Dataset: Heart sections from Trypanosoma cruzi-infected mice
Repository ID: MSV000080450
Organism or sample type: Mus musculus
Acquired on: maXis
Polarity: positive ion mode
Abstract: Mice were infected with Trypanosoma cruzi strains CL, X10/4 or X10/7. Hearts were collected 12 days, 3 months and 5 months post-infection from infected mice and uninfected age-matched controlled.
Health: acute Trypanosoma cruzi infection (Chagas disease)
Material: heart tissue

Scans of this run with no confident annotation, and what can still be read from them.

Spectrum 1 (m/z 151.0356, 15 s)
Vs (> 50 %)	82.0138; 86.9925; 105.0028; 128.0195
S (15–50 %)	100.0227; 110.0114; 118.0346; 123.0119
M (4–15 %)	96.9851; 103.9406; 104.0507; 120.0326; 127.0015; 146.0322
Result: Probably not a sample metabolite as such: magnesium adduct ion, MgC5H7N2O2+. Confidence 0.59.

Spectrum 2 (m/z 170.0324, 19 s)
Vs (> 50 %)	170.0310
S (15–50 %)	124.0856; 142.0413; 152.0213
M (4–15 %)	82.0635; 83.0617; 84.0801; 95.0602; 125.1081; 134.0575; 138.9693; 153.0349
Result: The ion is C4H9KN3O2+. This ion alone may not settle the call.

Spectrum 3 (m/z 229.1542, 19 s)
Vs (> 50 %)	142.0859 [C7H12NO2+ loss of C4H9NO]; 229.1548 [C11H21N2O3+ precursor]
M (4–15 %)	96.0797 [C6H10N+ loss of C5H11NO3]; 97.0877; 114.0546 [C5H8NO2+ loss of C6H13NO]; 143.0905
W (≤ 4 %)	114.0925 [C6H12NO+ loss of C5H9NO2]; 116.0690; 124.0759 [C7H10NO+ loss of C4H11NO2]
Result: [M]+ of C11H21N2O3; best candidate, uncertain: Tmap, CC(C(=O)N1CCCC1C(=O)[O-])[N+](C)(C)C. Confidence 0.69.
Structure candidates, most likely first: 69% Tmap, CC(C(=O)N1CCCC1C(=O)[O-])[N+](C)(C)C as [M]+; 3% C[N+](C)(C)CCC(=O)N1CCCC1C(=O)O as [M]+ (in silico); 28% not listed

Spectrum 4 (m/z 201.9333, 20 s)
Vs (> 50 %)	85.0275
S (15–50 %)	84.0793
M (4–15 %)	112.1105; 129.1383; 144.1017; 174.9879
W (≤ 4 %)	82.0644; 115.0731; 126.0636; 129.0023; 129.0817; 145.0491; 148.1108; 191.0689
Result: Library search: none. No formula scored well.

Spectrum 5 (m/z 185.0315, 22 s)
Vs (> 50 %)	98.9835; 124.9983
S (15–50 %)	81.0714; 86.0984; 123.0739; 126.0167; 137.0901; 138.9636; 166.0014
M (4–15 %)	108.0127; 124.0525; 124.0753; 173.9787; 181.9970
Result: The ion is C5H10KN2O3+. This ion alone may not settle the call.

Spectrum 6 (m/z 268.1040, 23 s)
Vs (> 50 %)	136.0611 [C5H6N5+ protonated adenine]
S (15–50 %)	137.0464 [C5H5N4O+ loss of C5H9NO3]
M (4–15 %)	90.0547 [C3H8NO2+ loss of C7H6N4O2]; 119.0350; 132.0757 [C4H10N3O2+ loss of C6H4N2O2]; 268.1051 [C10H14N5O4+ precursor]
W (≤ 4 %)	110.0369
Result: [M+H]+ of C10H13N5O4, probably Adenosine, Nc1ncnc2c1ncn2C1OC(CO)C(O)C1O. Likely class: Purine nucleosides. Confidence 0.83.
Structure candidates for C10H13N5O4 [M+H]+, most likely first: 83% Adenosine, Nc1ncnc2c1ncn2C1OC(CO)C(O)C1O; 17% not listed

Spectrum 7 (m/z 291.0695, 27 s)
Vs (> 50 %)	159.0266
S (15–50 %)	120.0810 [C8H10N+ loss of C2H2N3NaO5]; 184.0123
M (4–15 %)	84.0483; 90.0589; 122.0624; 130.0517; 130.0914; 190.9662; 195.0368 [C6H8N2NaO4+ loss of C4H4N2O]; 250.8753; 254.1236; 268.8916; 291.0699 [C10H12N4NaO5+ precursor]
Result: [M+Na]+ of C10H12N4O5; best candidate, uncertain: Inosine, O=c1nc[nH]c2c1ncn2C1OC(CO)C(O)C1O. Likely class: Purine nucleosides. This scan alone may not settle the call. Confidence 0.68.
Structure candidates for C10H12N4O5 [M+Na]+, most likely first: 68% Inosine, O=c1nc[nH]c2c1ncn2C1OC(CO)C(O)C1O; 4% Allopurinol riboside, OCC1OC(n2ncc3c(O)ncnc32)C(O)C1O; 28% not listed

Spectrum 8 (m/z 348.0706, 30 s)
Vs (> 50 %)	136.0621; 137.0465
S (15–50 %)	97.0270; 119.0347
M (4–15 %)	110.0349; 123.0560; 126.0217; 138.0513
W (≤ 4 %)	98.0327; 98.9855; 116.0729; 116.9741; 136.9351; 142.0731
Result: [M+H]+ of C10H14N5O7P; best candidate, uncertain: adenosine 5'-monophosphate, Nc1ncnc2c1ncn2C1OC(COP(=O)(O)O)C(O)C1O. Likely class: Purine nucleotides. Confidence 0.52.
Structure candidates for C10H14N5O7P [M+H]+, most likely first: 52% adenosine 5'-monophosphate, Nc1ncnc2c1ncn2C1OC(COP(=O)(O)O)C(O)C1O; 6% 3'-AMP, Nc1ncnc2c1ncn2C1OC(CO)C(OP(=O)(O)O)C1O; 5% 2'-Adenylic acid, Nc1ncnc2c1ncn2C1OC(CO)C(O)C1OP(=O)(O)O; 37% not listed

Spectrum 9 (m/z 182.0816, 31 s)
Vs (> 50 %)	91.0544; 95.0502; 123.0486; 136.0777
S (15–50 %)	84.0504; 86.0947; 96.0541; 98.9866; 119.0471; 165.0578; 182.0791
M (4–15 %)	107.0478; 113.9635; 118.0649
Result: The ion is C9H12NO3+. This scan alone may not settle the call.

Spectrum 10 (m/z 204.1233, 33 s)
Vs (> 50 %)	85.0283 [C4H5O2+ loss of C5H13NO2]
S (15–50 %)	204.1246 [C9H18NO4+ precursor]
M (4–15 %)	84.0813 [C5H10N+ loss of C4H8O4]; 98.9845; 115.0596; 144.1028 [C7H14NO2+ loss of C2H4O2]; 145.0669; 146.0811 [C6H12NO3+ loss of C3H6O]; 156.9732; 179.9937
W (≤ 4 %)	80.0503; 131.0898; 146.0587; 185.0935
Result: The ion is C9H18NO4+. This scan alone may not settle the call. Confidence 0.98.

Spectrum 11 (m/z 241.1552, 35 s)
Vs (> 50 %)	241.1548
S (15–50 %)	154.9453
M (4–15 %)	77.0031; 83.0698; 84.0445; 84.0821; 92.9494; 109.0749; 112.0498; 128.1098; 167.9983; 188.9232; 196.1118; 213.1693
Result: Best ion formula, uncertain: C12H21N2O3+. This scan alone may not settle the call.

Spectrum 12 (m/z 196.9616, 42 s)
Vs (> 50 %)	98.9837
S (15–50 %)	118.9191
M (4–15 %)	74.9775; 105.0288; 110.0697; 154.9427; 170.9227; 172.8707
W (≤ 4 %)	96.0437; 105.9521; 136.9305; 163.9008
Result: Likely inorganic or metal-containing ion. This scan alone may not settle the call. Confidence 0.77.

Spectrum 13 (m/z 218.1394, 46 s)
Vs (> 50 %)	85.0287 [C4H5O2+ loss of C6H15NO2]
S (15–50 %)	172.9510; 218.1367 [C10H20NO4+ precursor]
M (4–15 %)	81.0756; 84.0418; 84.0809 [C5H10N+ loss of C5H10O4]; 90.0543 [C3H8NO2+ loss of C7H12O2]; 95.0507 [C6H7O+ loss of C4H13NO3]; 100.0140; 117.0669; 131.0202; 136.9324; 142.0869 [C7H12NO2+ loss of C3H8O2]; 154.9522
Result: Best ion formula, uncertain: C10H20NO4+. Confidence 0.66.

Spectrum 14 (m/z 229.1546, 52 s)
Vs (> 50 %)	142.0857 [C7H12NO2+ loss of C4H9NO]; 229.1545 [C11H21N2O3+ precursor]
S (15–50 %)	96.0804 [C6H10N+ loss of C5H11NO3]; 114.0544 [C5H8NO2+ loss of C6H13NO]
M (4–15 %)	98.0602 [C5H8NO+ loss of C6H13NO2]; 114.0927 [C6H12NO+ loss of C5H9NO2]; 116.0686 [C5H10NO2+ loss of C6H11NO]; 124.0756 [C7H10NO+ loss of C4H11NO2]; 170.0785
W (≤ 4 %)	84.0425; 116.9634; 136.9308; 172.9530; 190.9637
Result: [M]+ of C11H21N2O3; best candidate, uncertain: Tmap, CC(C(=O)N1CCCC1C(=O)[O-])[N+](C)(C)C. Confidence 0.66.
Structure candidates, most likely first: 66% Tmap, CC(C(=O)N1CCCC1C(=O)[O-])[N+](C)(C)C as [M]+; 3% C[N+](C)(C)CCC(=O)N1CCCC1C(=O)O as [M]+ (in silico); 31% not listed

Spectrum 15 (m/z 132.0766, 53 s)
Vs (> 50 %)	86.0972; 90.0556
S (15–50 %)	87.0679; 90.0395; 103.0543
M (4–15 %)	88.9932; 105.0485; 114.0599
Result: The ion is C4H10N3O2+. This scan alone may not settle the call. Much of the strong signal is not assigned to this ion.

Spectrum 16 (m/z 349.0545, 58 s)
Vs (> 50 %)	137.0460
S (15–50 %)	120.0802 [C8H10N+]; 136.0602 [C4H10NO4+]
M (4–15 %)	79.0573; 97.0277 [C5H5O2+]; 103.0530 [C8H7+]; 136.9277; 138.0494
W (≤ 4 %)	86.1009; 100.1104; 118.0858; 119.0354; 231.0134; 303.0797
Result: [M+H]+ of C10H13N4O8P; best candidate, uncertain: Inosine-5'-monophosphate, O=c1nc[nH]c2c1ncn2C1OC(COP(=O)(O)O)C(O)C1O. Likely class: Purine nucleotides. Confidence 0.62.
Structure candidates for C10H13N4O8P [M+H]+, most likely first: 62% Inosine-5'-monophosphate, O=c1nc[nH]c2c1ncn2C1OC(COP(=O)(O)O)C(O)C1O; 38% not listed

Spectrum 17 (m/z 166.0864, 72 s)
Vs (> 50 %)	120.0811 [C8H10N+ phenylalanine immonium]
S (15–50 %)	84.9598; 102.9714; 103.0549 [C8H7+ loss of CH5NO2]
M (4–15 %)	79.0532 [C6H7+ from *c1ccccc1]; 92.0605; 93.0676; 104.0585; 119.0903; 121.0307; 121.0804; 124.0921; 136.9514; 149.0441
Result: [M+H]+ of C9H11NO2, probably Phenylalanine, NC(Cc1ccccc1)C(=O)O. This scan alone may not settle the call. Confidence 0.82.
Structure candidates for C9H11NO2 [M+H]+, most likely first: 82% Phenylalanine, NC(Cc1ccccc1)C(=O)O; 18% not listed

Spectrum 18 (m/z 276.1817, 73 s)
Vs (> 50 %)	85.0278 [C4H5O2+ loss of C9H21NO3]
S (15–50 %)	95.0825
M (4–15 %)	82.0345; 105.0714 [C8H9+ loss of C5H17NO5]; 107.9509; 115.9653; 122.0573; 140.0112; 148.9835; 172.9471; 177.9949; 206.9364; 213.9634; 220.9404
Result: Best ion formula, uncertain: C13H26NO5+. This scan alone may not settle the call. Confidence 0.79.

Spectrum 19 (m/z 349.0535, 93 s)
Vs (> 50 %)	137.0456
M (4–15 %)	84.9601; 94.0374; 97.0307; 98.0331 [C3H4N3O+]; 112.9953; 119.0348; 122.9812; 123.0562; 138.0429; 148.9912; 154.9428; 190.9664; 198.7816
Result: Tentatively Inosine-5'-monophosphate, O=c1nc[nH]c2c1ncn2C1OC(COP(=O)(O)O)C(O)C1O or a related isomer (C10H13N4O8P, [M+H]+). Likely class: Purine nucleotides. Confidence 0.56.
Structure candidates for C10H13N4O8P [M+H]+, most likely first: 26% Inosine-5'-monophosphate, O=c1nc[nH]c2c1ncn2C1OC(COP(=O)(O)O)C(O)C1O; 8% O=P(O)(O)OCC1OC(n2cnc3nc(O)ncc32)C(O)C1O; 8% inosine 3'-monophosphate, O=P(O)(O)OC1C(CO)OC(n2cnc3c(O)ncnc32)C1O; 5% Inosine 2'-phosphate, O=c1nc[nH]c2c1ncn2C1OC(CO)C(O)C1OP(=O)(O)O; 53% not listed

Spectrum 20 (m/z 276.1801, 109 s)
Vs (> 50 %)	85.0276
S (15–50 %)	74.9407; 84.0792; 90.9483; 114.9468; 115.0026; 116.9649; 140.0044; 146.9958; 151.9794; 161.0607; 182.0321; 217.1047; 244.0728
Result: Best ion formula, uncertain: C13H26NO5+. This scan alone may not settle the call. Much of the strong signal is not assigned to this ion.

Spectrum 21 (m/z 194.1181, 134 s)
Vs (> 50 %)	107.0497 [C7H7O+ loss of C4H9NO]; 135.0442 [C8H7O2+ loss of C3H9N]
S (15–50 %)	105.0453; 136.0493; 194.1191 [C11H16NO2+ precursor]
M (4–15 %)	77.0407; 84.9589; 86.9515; 116.9592; 121.0811; 122.0743; 148.9843; 154.9472; 159.0561
Result: The ion is C11H16NO2+. This scan alone may not settle the call. Confidence 0.97.

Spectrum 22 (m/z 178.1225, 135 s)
Vs (> 50 %)	91.0540 [C7H7+ loss of C4H9NO]
S (15–50 %)	119.0477 [C8H7O+ loss of C3H9N]; 178.1219 [C11H16NO+ precursor]
M (4–15 %)	84.0177; 90.9483; 103.0546 [C8H7+ loss of C3H9NO]; 106.0673; 114.0255; 117.9324; 118.0598; 118.8707; 136.9311; 149.0593
W (≤ 4 %)	105.0637
Result: The ion is C11H16NO+. This scan alone may not settle the call. Confidence 0.96.

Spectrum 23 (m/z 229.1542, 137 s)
Vs (> 50 %)	150.1027; 196.1103
S (15–50 %)	142.0869 [C7H12NO2+ loss of C4H9NO]; 151.1075; 229.1561 [C11H21N2O3+ precursor]
M (4–15 %)	79.0567; 81.0550; 82.0668 [C5H8N+ loss of C6H13NO3]; 84.0804 [C5H10N+ loss of C6H11NO3]; 90.9476; 94.0676; 96.0794 [C6H10N+ loss of C5H11NO3]; 109.0722; 114.0916 [C6H12NO+ loss of C5H9NO2]
Result: Likely formula C11H20N2O3 ([M+H]+, ion C11H21N2O3+). Likely class: Carboxylic acids and derivatives. This scan alone may not settle the call. Confidence 0.71.
Structure candidates for C11H20N2O3 [M+H]+, most likely first: 12% Leucylproline, CC(C)CC(N)C(=O)N1CCCC1C(=O)O; 4% H-Ile-Pro-OH, CCC(C)C(N)C(=O)N1CCCC1C(=O)O; 84% not listed

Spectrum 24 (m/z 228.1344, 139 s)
Vs (> 50 %)	150.1026 [C8H12N3+ loss of C2H6O3]
S (15–50 %)	80.0498 [C5H6N+ loss of C5H12N2O3]; 122.0722 [C6H8N3+ loss of C4H10O3]; 142.0851 [C7H12NO2+ loss of C3H6N2O]; 151.1079; 196.1086 [C9H14N3O2+ loss of CH4O]
M (4–15 %)	82.0660 [C5H8N+ loss of C5H10N2O3]; 84.0445 [C4H6NO+ loss of C6H12N2O2]; 105.0437 [C6H5N2+ loss of C4H13NO3]; 107.0495 [C7H7O+ loss of C3H11N3O2]; 109.0791; 117.0733; 135.0752 [C4H11N2O3+ loss of C6H7N]; 153.9542
Result: Best ion formula, uncertain: C10H18N3O3+. This scan alone may not settle the call. Confidence 0.68.

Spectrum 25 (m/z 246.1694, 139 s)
Vs (> 50 %)	85.0289 [C4H5O2+ loss of C8H19NO2]
S (15–50 %)	246.1710 [C12H24NO4+ precursor]
M (4–15 %)	84.0446 [C4H6NO+ loss of C8H18O3]; 84.0787; 90.0550 [C3H8NO2+ loss of C9H16O2]; 94.0616; 100.0758 [C5H10NO+ loss of C7H14O3]; 114.0917 [C6H12NO+ loss of C6H12O3]; 128.0603; 164.1031; 165.0579; 170.9993; 175.0715; 214.1172
Result: Best ion formula, uncertain: C12H24NO4+. Confidence 0.86.

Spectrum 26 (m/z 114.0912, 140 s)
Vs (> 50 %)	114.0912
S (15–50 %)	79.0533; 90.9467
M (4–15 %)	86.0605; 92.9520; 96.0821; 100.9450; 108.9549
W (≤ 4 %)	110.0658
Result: The ion is C6H12NO+. This scan alone may not settle the call.

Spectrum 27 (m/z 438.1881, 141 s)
Vs (> 50 %)	86.0961 [C5H12N+]; 125.0005 [C2H6O4P+]; 184.0743
S (15–50 %)	84.0810 [C5H10N+]; 104.1067 [C5H14NO+]; 438.1856 [C18H33NO9P+ precursor]
M (4–15 %)	76.0401 [C2H6NO2+]; 84.0449 [C4H6NO+]; 91.0547 [C7H7+]; 93.0697 [C7H9+]; 98.9831 [H4O4P+]; 102.0542 [C4H8NO2+]; 110.0706; 195.0777 [C7H16O4P+]
Result: Tentatively the lipid LPC 10:3;O2 (C18H32NO9P, [M+H]+). Confidence 0.56.

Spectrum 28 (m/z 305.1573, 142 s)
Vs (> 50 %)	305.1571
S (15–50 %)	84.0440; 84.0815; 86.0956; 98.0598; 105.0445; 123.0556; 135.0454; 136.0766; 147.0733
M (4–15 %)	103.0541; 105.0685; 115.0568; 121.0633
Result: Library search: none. No formula scored well. By mass alone: 86.0956 C5H12N+, 84.0815 C5H10N+.

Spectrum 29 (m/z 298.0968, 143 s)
Vs (> 50 %)	136.0616 [C5H6N5+ loss of C6H10O3S]
M (4–15 %)	79.0548 [C6H7+]; 80.0529; 81.0407; 84.0798 [C5H10N+]; 91.0520 [C2H7N2O2+]; 103.0522; 105.0702 [C8H9+ loss of C3H7N5O3S]; 119.0356 [C5H3N4+ loss of C6H13NO3S]; 131.0858; 149.0976; 162.1019 [C9H12N3+ loss of C2H4N2O3S]; 175.0757; 268.1294
Result: Likely formula C11H15N5O3S ([M+H]+, ion C11H16N5O3S+). Confidence 0.74.
